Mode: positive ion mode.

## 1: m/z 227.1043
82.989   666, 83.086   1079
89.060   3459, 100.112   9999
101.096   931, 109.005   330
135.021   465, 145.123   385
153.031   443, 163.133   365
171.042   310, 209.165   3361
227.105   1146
Fragments with one fitting formula: 101.096 C6H13O+, 100.112 C6H14N+, 89.060 C4H9O2+, 83.086 C6H11+. Commonly read as 89.060 (polyethylene glycol unit), though other structures fit. Elutes at 621 s.

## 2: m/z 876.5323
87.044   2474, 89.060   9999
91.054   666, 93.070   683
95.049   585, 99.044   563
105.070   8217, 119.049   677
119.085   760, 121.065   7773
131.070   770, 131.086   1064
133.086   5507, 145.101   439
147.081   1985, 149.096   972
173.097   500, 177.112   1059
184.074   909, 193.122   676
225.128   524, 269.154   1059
Ion C44H78NO16+, likely [M+NH4]+ of C44H74O16; structure open. (p = 0.74). Elutes at 570 s.

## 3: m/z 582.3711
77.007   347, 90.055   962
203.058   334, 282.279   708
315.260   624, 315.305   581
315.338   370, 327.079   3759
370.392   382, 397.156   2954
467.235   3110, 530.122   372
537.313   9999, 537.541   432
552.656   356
Mass differences fit C2H7N to 537.313. Fragments with one fitting formula: 90.055 C3H8NO2+. Elutes at 732 s.

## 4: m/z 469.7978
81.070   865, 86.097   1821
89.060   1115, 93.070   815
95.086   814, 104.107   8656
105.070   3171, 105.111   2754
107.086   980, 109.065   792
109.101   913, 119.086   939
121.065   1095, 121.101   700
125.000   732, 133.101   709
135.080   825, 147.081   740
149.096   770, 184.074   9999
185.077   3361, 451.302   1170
Fragments with one fitting formula: 121.065 C8H9O+, 119.086 C9H11+, 109.101 C8H13+, 107.086 C8H11+, 105.070 C8H9+, 104.107 C5H14NO+, 89.060 C4H9O2+, 86.097 C5H12N+. Commonly read as 104.107 (choline), though other structures fit. Elutes at 571 s.

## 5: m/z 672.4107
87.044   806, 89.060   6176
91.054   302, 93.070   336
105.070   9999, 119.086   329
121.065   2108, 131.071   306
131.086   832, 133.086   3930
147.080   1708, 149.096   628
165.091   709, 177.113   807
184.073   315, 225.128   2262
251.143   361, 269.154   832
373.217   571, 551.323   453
Fragments with one fitting formula: 165.091 C10H13O2+, 149.096 C10H13O+, 133.086 C6H13O3+, 131.086 C10H11+, 121.065 C8H9O+, 105.070 C8H9+, 89.060 C4H9O2+, 87.044 C4H7O2+. Commonly read as 133.086 (polyethylene glycol unit), 89.060 (polyethylene glycol unit), though other structures fit. Candidate ion formulas, none certain: C38H58NO9+ (97% of fragment height). Elutes at 620 s.

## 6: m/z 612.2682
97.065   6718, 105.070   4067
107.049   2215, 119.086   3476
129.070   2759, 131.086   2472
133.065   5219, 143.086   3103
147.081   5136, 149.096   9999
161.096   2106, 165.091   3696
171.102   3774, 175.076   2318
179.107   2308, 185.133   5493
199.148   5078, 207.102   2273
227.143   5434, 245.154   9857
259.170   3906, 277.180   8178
Fragments with one fitting formula: 171.102 C9H15O3+, 165.091 C10H13O2+, 149.096 C10H13O+, 143.086 C11H11+, 129.070 C10H9+, 119.086 C9H11+, 105.070 C8H9+, 97.065 C6H9O+. Candidate ion formulas, none certain: C33H39N3NaO7+ (100% of fragment height). Elutes at 399 s.

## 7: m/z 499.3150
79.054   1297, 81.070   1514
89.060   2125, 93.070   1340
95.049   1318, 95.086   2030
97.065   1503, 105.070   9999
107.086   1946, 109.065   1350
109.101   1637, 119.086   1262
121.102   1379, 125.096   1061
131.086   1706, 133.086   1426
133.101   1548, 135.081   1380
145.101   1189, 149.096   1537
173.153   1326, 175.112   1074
Fragments with one fitting formula: 149.096 C10H13O+, 133.101 C10H13+, 131.086 C10H11+, 109.101 C8H13+, 107.086 C8H11+, 105.070 C8H9+, 95.086 C7H11+, 89.060 C4H9O2+. Commonly read as 89.060 (polyethylene glycol unit), though other structures fit. Candidate ion formulas, none certain: C22H48N2O8P+ (100% of fragment height). Elutes at 614 s.

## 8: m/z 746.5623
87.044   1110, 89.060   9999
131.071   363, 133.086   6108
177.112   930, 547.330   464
Ion C37H80NO13+, likely [M+NH4]+ of C37H76O13; structure open. (p = 0.89). Elutes at 649 s.
Ranked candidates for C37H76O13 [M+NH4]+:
  CCCCCCCCCCCCCOCCOCCOCCOCCOCCOCCOCCOCCOCCOCCOCCOCCO, p=0.46
  CC(C)CCCCCCCCCCOCCOCCOCCOCCOCCOCCOCCOCCOCCOCCOCCOCCO, p=0.04
  other, p=0.50

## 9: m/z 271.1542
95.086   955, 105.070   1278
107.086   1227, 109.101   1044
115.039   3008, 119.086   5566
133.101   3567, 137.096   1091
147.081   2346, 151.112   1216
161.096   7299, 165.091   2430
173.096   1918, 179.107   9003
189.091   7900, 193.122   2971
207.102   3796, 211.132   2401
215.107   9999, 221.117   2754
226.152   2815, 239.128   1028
Mass differences fit CH4O to 239.128, C2H4O2 to 211.132, C6H10O5 to 109.101. The ion is C14H23O5+. (p = 1.00). Elutes at 502 s.

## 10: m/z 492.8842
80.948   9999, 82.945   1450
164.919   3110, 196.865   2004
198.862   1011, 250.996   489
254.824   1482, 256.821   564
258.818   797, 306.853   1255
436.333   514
Likely inorganic or metal-containing ion. (p = 0.80). Elutes at 39 s.

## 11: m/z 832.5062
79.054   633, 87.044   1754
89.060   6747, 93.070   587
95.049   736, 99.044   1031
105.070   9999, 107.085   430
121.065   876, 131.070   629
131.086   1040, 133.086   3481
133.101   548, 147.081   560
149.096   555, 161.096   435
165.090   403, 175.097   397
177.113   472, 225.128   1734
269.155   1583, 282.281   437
Ion C42H74NO15+, likely [M+NH4]+ of C42H70O15; structure open. (p = 0.79). Elutes at 567 s.

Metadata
Source given for the study: Ocean Environmental Samples
Acquired on: Q Exactive
Sample: method: Q Exactive
Title: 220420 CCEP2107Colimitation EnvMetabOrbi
Tags: Ocean
